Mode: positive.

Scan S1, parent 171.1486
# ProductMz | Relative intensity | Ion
46.0652 | 9027 | C2H8N+ loss of C7H11NO
47.0338 | 879 | 
53.0426 | 926 | 
55.0535 | 2470 | C4H7+ loss of C5H12N2O
72.0440 | 9999 | C3H6NO+ loss of C6H13N
73.0475 | 2470 | 
83.0868 | 3918 | 
87.9443 | 855 | 
89.0707 | 2209 | C3H9N2O+ loss of C6H10
90.0741 | 903 | 
103.0515 | 974 | 
103.9616 | 1781 | 
116.9874 | 1021 | 
125.9614 | 689 | 
130.9650 | 879 | 
147.9217 | 1045 | 
148.0157 | 1021 | 
171.1498 | 1306 | C9H19N2O+ (precursor)
Result: [M+H]+ of C9H18N2O, probably 3-Cyclohexyl-1,1-dimethylurea, CN(C)C(=O)NC1CCCCC1. Likely class: Organic carbonic acids and derivatives. A better scan would help confirm this. tR 8.9 min.
Ranked candidates for C9H18N2O [M+H]+: 3-Cyclohexyl-1,1-dimethylurea, CN(C)C(=O)NC1CCCCC1 (0.86); none of these (0.14)

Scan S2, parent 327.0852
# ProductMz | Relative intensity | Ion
55.0183 | 1323 | C3H3O+
57.0322 | 809 | 
86.0982 | 907 | 
91.0560 | 613 | 
105.1057 | 1127 | 
111.0446 | 784 | C6H7O2+
123.1182 | 882 | 
139.0389 | 9999 | C7H7O3+ loss of C11H8O3
140.0572 | 956 | 
141.0398 | 833 | 
142.0868 | 857 | 
143.0471 | 1274 | 
155.0620 | 1005 | 
161.0612 | 1568 | 
171.0786 | 1152 | 
173.0613 | 833 | 
182.0742 | 1568 | 
183.0804 | 980 | C13H11O+ loss of C5H4O5
184.0580 | 686 | 
189.0564 | 3161 | 
190.0597 | 1789 | 
195.0822 | 907 | 
199.0760 | 662 | 
200.0463 | 1127 | C12H8O3+•
203.0651 | 1030 | 
206.9782 | 907 | 
211.0700 | 711 | 
219.0648 | 1250 | C12H11O4+ loss of C6H4O2
237.0594 | 857 | 
264.1598 | 907 | 
267.0647 | 857 | C16H11O4+ loss of C2H4O2
280.9393 | 637 | 
281.0819 | 5097 | 
293.2578 | 760 | 
309.0743 | 5170 | C18H13O5+ loss of H2O
327.0850 | 3039 | C18H15O6+ (precursor)
Result: Likely formula C18H14O6 ([M+H]+, ion C18H15O6+). tR 10.2 min.

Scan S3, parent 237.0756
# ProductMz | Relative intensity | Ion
46.0724 | 794 | 
67.0183 | 980 | C4H3O+ loss of C8H10O4
77.0377 | 2788 | C6H5+ loss of C6H8O5
80.9405 | 726 | 
81.0331 | 6552 | C5H5O+ loss of C7H8O4
82.0394 | 861 | 
85.0304 | 642 | 
92.9152 | 810 | 
102.0490 | 1166 | 
103.0547 | 1284 | C8H7+ loss of C4H6O5
103.0727 | 1030 | 
105.0433 | 1571 | 
107.0121 | 659 | 
112.0465 | 625 | 
115.0531 | 861 | C9H7+ loss of C3H6O5
121.0623 | 895 | 
127.0399 | 1554 | 
128.0418 | 760 | 
130.0398 | 810 | 
131.0508 | 1892 | 
131.0675 | 828 | 
137.0237 | 4323 | C7H5O3+ loss of C5H8O2
143.0481 | 1706 | C10H7O+ loss of C2H6O4
145.0658 | 810 | 
147.0438 | 1993 | C9H7O2+ loss of C3H6O3
150.0340 | 810 | 
160.0482 | 676 | 
163.0380 | 3327 | C9H7O3+ loss of C3H6O2
177.0553 | 3581 | 
177.1166 | 659 | 
178.0607 | 1942 | 
191.0735 | 1470 | 
192.0688 | 693 | 
205.0485 | 9999 | C11H9O4+ loss of CH4O
205.1039 | 794 | 
237.0795 | 676 | 
Result: Likely formula C12H12O5 ([M+H]+, ion C12H13O5+). tR 9.2 min.

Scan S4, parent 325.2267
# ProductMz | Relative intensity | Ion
84.0793 | 791 | 
86.0966 | 9999 | C5H12N+
87.0982 | 368 | 
91.0542 | 8900 | C7H7+
92.0570 | 507 | 
132.9719 | 308 | 
148.1102 | 308 | 
213.1432 | 314 | 
233.1639 | 2885 | C14H21N2O+ loss of C7H8
234.1708 | 537 | 
244.9899 | 429 | 
270.9804 | 453 | 
284.0002 | 495 | 
325.2275 | 876 | C21H29N2O+ (precursor)
Result: The ion is C21H29N2O+. A better scan would help confirm this. tR 9.2 min.

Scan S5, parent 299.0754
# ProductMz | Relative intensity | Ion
79.0169 | 2240 | C5H3O+
125.0246 | 609 | 
143.0341 | 743 | C6H7O4+ loss of C7H8O4
153.0185 | 9999 | C7H5O4+ loss of C6H10O4
154.0211 | 1454 | 
207.0275 | 750 | C10H7O5+ loss of C3H8O3
Result: Best ion formula, uncertain: C13H15O8+. tR 9.2 min.

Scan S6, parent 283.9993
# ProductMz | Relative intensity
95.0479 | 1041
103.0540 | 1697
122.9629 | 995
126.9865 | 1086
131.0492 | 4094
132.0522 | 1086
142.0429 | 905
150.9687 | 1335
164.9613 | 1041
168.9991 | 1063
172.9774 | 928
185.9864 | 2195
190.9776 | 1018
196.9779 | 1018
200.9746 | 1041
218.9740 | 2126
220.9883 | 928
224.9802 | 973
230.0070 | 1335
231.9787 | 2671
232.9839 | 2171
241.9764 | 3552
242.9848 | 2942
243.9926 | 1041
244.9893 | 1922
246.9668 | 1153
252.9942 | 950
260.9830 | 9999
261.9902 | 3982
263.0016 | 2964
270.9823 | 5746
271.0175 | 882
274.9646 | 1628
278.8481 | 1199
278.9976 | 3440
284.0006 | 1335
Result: Unassigned. tR 9.1 min.

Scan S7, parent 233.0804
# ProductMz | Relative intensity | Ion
45.0326 | 639 | C2H5O+ loss of C11H8O3
68.9941 | 611 | 
86.8962 | 722 | 
88.9069 | 528 | 
91.0544 | 1555 | C7H7+ loss of C6H6O4
91.9205 | 555 | 
92.0557 | 500 | 
97.8777 | 569 | 
102.0464 | 792 | 
107.0470 | 361 | 
115.0525 | 666 | 
127.0535 | 750 | C10H7+ loss of C3H6O4
128.0604 | 1028 | 
130.0396 | 958 | 
131.0494 | 680 | C9H7O+ loss of C4H6O3
133.0650 | 569 | C9H9O+ loss of C4H4O3
145.0662 | 1833 | 
147.0475 | 514 | 
148.0500 | 1250 | 
148.0697 | 458 | 
163.0817 | 486 | 
173.0592 | 1472 | C11H9O2+ loss of C2H4O2
174.0692 | 569 | 
176.0462 | 2707 | C10H8O3+•
176.0741 | 389 | 
177.0516 | 431 | 
179.0705 | 625 | C10H11O3+ loss of C3H2O
187.0724 | 903 | 
191.0701 | 9999 | C11H11O3+ loss of C2H2O
192.0715 | 972 | 
Result: Likely formula C13H12O4 ([M+H]+, ion C13H13O4+). A better scan would help confirm this. tR 9.3 min.

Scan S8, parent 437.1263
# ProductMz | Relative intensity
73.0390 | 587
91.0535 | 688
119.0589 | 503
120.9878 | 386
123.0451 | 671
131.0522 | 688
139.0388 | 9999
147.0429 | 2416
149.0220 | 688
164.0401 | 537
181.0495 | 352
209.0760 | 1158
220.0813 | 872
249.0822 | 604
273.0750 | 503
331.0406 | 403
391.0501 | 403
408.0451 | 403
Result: By mass alone: 139.0388 C7H7O3+, 91.0535 C7H7+, 73.0390 C2H5N2O+. tR 9.6 min.

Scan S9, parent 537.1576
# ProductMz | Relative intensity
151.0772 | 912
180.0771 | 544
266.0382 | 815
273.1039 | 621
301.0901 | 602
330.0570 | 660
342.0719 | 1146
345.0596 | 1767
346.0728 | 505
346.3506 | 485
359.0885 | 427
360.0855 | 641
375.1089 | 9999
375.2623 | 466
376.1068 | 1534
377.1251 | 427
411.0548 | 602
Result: The ion is C25H29O13+. A better scan would help confirm this. tR 10.0 min.

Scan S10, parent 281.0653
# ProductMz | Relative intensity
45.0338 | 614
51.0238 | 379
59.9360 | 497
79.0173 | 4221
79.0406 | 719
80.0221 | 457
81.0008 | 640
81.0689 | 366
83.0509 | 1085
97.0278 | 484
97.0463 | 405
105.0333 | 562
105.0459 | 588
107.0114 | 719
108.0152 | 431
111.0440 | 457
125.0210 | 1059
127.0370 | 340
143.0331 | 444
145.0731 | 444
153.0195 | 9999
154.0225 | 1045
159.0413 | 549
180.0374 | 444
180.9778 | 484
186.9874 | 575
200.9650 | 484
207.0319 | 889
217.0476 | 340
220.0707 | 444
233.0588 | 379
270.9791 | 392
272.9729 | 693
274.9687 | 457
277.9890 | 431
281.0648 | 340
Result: The ion is C13H13O7+. A better scan would help confirm this. tR 9.2 min.

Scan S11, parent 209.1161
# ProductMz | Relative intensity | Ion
57.0337 | 676 | C3H5O+ loss of C9H12O2
65.0390 | 1334 | C5H5+ loss of C7H12O3
77.0008 | 503 | 
78.0481 | 659 | 
91.0543 | 797 | C7H7+ loss of C5H10O3
95.0475 | 676 | 
106.0598 | 676 | 
107.0483 | 2566 | C7H7O+ loss of C5H10O2
107.0644 | 572 | 
108.0023 | 936 | 
108.0531 | 1247 | 
108.0907 | 624 | 
121.0635 | 485 | 
124.0548 | 710 | 
135.0807 | 9999 | C9H11O+ loss of C3H6O2
136.0789 | 485 | 
136.1085 | 780 | 
138.0649 | 728 | 
149.0594 | 1611 | C9H9O2+ loss of C3H8O
153.0910 | 589 | C9H13O2+ loss of C3H4O
173.0903 | 659 | 
174.9834 | 572 | 
Result: Likely formula C12H16O3 ([M+H]+, ion C12H17O3+). tR 10.6 min.

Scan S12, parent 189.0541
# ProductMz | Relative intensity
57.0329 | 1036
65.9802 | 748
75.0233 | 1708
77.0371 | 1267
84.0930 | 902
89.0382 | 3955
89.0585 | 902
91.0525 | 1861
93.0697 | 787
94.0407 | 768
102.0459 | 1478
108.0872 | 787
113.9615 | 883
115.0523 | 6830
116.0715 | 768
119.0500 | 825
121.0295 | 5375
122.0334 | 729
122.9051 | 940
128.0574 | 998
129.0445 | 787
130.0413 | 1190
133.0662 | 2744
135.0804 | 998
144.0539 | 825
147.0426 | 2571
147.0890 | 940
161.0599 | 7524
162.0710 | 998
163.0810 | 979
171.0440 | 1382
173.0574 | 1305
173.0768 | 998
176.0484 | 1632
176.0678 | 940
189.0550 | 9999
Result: The ion is C11H9O3+. A better scan would help confirm this. tR 9.4 min.

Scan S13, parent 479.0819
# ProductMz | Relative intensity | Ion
73.0342 | 1166 | 
85.0285 | 2202 | C4H5O2+
123.0445 | 855 | C7H7O2+
128.9481 | 1399 | 
151.0721 | 1891 | 
167.0642 | 751 | 
168.0263 | 648 | 
191.1024 | 1140 | 
205.0526 | 518 | 
229.0418 | 958 | 
258.0422 | 855 | 
261.0139 | 648 | 
298.0888 | 829 | 
302.0452 | 2047 | 
303.0496 | 9999 | C15H11O7+ loss of C6H8O6
303.1971 | 803 | 
303.7230 | 751 | 
304.0566 | 725 | 
304.1148 | 622 | 
317.0678 | 2306 | 
318.0756 | 803 | 
327.0746 | 933 | 
477.1145 | 518 | 
Result: Tentatively Quercetin-3-O-glucuronide, O=C(O)C1OC(Oc2c(-c3ccc(O)c(O)c3)oc3cc(O)cc(O)c3c2=O)C(O)C(O)C1O or a related isomer (C21H18O13, [M+H]+). Likely class: Flavonoids. A better scan would help confirm this. tR 8.9 min.
Ranked candidates for C21H18O13 [M+H]+: Quercetin-3-O-glucuronide, O=C(O)C1OC(Oc2c(-c3ccc(O)c(O)c3)oc3cc(O)cc(O)c3c2=O)C(O)C(O)C1O (0.13); quercetin-3'-glucuronide, O=C(O)C1OC(Oc2cc(-c3oc4cc(O)cc(O)c4c(=O)c3O)ccc2O)C(O)C(O)C1O (0.04); none of these (0.83)

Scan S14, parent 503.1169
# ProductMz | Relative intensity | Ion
75.9565 | 427 | 
97.0276 | 918 | C5H5O2+
163.0695 | 534 | 
175.0910 | 1004 | 
179.0869 | 449 | 
238.0756 | 619 | 
252.0780 | 897 | 
265.0846 | 427 | C17H13O3+
267.0556 | 918 | 
277.0541 | 555 | C10H13O9+
279.0655 | 1603 | C17H11O4+
280.0637 | 705 | 
282.0539 | 1731 | 
295.0624 | 1474 | 
305.2409 | 769 | 
311.0488 | 918 | 
323.0553 | 1880 | C18H11O6+ loss of C6H12O6
326.0481 | 1089 | C10H14O12+•
341.0645 | 9999 | C18H13O7+ loss of C6H10O5
341.0977 | 662 | 
342.0723 | 2221 | C18H14O7+•
343.0915 | 662 | 
503.1229 | 2372 | C24H23O12+ (precursor)
Result: Best ion formula, uncertain: C24H23O12+. tR 9.2 min.
Ranked candidates for C24H22O12 [M+H]+: O=C(O)C1=CC2=C(OC3OC(CO)C(O)C(O)C3O)C(c3ccc(O)cc3)Oc3cc(O)cc(c32)O1 (0.16); Cc1cc2c(OC3OC(CO)C(O)C(O)C3O)c(-c3cc(O)c(O)c(O)c3)oc3cc(=O)cc(o1)c32 (0.14); Quinofuracin E, O=C1c2cc(OC3OC(C(O)CO)C(O)C3O)cc(O)c2C(=O)c2c1cc1c(c2O)C2CCOC2O1 (0.04); O=C(O)CC(=O)c1cc2c(=O)c(-c3ccc(O)cc3)coc2cc1OC1OC(CO)C(O)C(O)C1O (0.04); none of these (0.62)

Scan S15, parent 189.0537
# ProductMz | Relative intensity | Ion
63.0218 | 341 | 
65.0379 | 1666 | C5H5+ loss of C6H4O3
75.0228 | 609 | 
76.0329 | 402 | 
77.0384 | 1377 | C6H5+ loss of C5H4O3
79.0539 | 536 | 
83.0143 | 333 | 
89.0379 | 3877 | C7H5+ loss of C4H4O3
91.0531 | 1211 | C7H7+ loss of C4H2O3
95.0493 | 321 | 
102.0451 | 2210 | 
105.0443 | 1174 | 
105.0689 | 1048 | C8H9+ loss of C3O3
107.0476 | 1138 | 
115.0539 | 6865 | C9H7+ loss of C2H2O3
116.0586 | 561 | 
117.0697 | 719 | C9H9+ loss of C2O3
121.0286 | 7753 | C7H5O2+ loss of C4H4O
122.0318 | 898 | 
129.0445 | 325 | 
130.0417 | 301 | 
131.0492 | 878 | C9H7O+ loss of C2H2O2
133.0651 | 2247 | C9H9O+ loss of C2O2
135.0765 | 329 | 
143.0491 | 394 | C10H7O+ loss of CH2O2
144.0552 | 662 | 
145.0644 | 1352 | C10H9O+ loss of CO2
147.0441 | 1077 | C9H7O2+ loss of C2H2O
161.0598 | 9462 | C10H9O2+ loss of CO
162.0629 | 1089 | 
163.0763 | 1125 | 
171.0451 | 1256 | 
173.0587 | 886 | 
176.0462 | 5151 | C10H8O3+•
189.0544 | 9999 | C11H9O3+ (precursor)
Result: [M+H]+ of C11H8O3; probably Plumbagin, CC1=CC(=O)c2c(O)cccc2C1=O or a near isomer. Likely class: Naphthalenes. tR 9.1 min.
Ranked candidates for C11H8O3 [M+H]+: Plumbagin, CC1=CC(=O)c2c(O)cccc2C1=O (0.28); Isoplumbagin, CC1=CC(=O)c2cccc(O)c2C1=O (0.07); none of these (0.65)

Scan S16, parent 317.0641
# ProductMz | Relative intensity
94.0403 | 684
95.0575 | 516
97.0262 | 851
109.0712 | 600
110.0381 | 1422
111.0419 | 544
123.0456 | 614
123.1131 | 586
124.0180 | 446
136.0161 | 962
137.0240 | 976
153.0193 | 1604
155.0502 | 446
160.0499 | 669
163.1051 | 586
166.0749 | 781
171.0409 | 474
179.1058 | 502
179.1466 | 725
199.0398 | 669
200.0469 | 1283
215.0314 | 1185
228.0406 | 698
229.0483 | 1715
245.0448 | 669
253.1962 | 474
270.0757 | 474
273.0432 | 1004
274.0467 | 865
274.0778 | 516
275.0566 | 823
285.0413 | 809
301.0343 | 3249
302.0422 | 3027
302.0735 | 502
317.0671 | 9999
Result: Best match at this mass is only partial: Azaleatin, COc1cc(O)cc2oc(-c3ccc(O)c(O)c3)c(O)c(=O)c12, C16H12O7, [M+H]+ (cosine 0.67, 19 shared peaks). tR 10.4 min.

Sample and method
Acquired on: Bruker Daltonics maXis series
Run type: pooled QC
Method: concentrated injection, positive mode
Data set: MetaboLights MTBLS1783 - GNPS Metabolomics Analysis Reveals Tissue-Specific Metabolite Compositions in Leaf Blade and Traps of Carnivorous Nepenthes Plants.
Keywords: GNPS Metabolomics MetaboLights
